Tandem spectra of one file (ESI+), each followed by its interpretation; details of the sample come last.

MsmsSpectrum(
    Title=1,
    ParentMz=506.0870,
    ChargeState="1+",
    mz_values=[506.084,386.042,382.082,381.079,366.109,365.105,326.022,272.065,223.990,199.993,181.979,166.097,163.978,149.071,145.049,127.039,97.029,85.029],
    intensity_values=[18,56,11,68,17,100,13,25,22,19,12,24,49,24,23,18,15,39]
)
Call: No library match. No formula scored well. Small ions: 166.097 C8H12N3O+, 97.029 C5H5O2+, 85.029 C4H5O2+. It comes off at 22 s.

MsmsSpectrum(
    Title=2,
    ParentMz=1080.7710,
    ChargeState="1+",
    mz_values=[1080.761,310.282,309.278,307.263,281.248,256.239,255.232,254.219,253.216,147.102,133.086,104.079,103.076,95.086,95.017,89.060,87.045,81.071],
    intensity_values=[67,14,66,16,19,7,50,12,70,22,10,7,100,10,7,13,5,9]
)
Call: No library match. No formula scored well. Small ions: 103.076 C5H11O2+, 95.086 C7H11+, 89.060 C4H9O2+, 81.071 C6H9+. It comes off at 631 s.

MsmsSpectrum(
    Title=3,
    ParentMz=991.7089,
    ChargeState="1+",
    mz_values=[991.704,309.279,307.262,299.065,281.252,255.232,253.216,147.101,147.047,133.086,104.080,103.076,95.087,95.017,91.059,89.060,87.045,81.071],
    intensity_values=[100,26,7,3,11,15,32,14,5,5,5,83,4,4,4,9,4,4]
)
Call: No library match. No formula scored well. Small ions: 103.076 C5H11O2+, 89.060 C4H9O2+. It comes off at 633 s.

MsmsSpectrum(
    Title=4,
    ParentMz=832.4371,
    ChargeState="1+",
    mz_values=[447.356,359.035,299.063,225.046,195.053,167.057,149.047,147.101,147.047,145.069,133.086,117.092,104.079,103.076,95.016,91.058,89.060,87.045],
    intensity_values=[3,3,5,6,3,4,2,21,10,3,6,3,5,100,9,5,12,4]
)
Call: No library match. No formula scored well. Small ions: 103.076 C5H11O2+, 89.060 C4H9O2+. It comes off at 638 s.

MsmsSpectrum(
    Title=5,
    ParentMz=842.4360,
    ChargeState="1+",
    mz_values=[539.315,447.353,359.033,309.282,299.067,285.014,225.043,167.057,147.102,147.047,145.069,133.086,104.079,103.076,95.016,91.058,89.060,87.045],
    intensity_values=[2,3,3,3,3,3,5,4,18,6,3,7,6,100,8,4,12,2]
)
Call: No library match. No formula scored well. Small ions: 103.076 C5H11O2+, 89.060 C4H9O2+. It comes off at 642 s.

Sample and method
Source: Homo sapiens
Acquired on: Q Exactive
Preparation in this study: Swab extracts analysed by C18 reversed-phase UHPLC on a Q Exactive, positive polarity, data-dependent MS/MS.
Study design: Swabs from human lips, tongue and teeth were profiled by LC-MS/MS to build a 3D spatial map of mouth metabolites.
Material: mouth swab
Method: C18 RP-UHPLC, Q Exactive, positive mode
Dataset: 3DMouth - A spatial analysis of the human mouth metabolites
Keywords: Human, Swab, Mouth, Teeth
Accession: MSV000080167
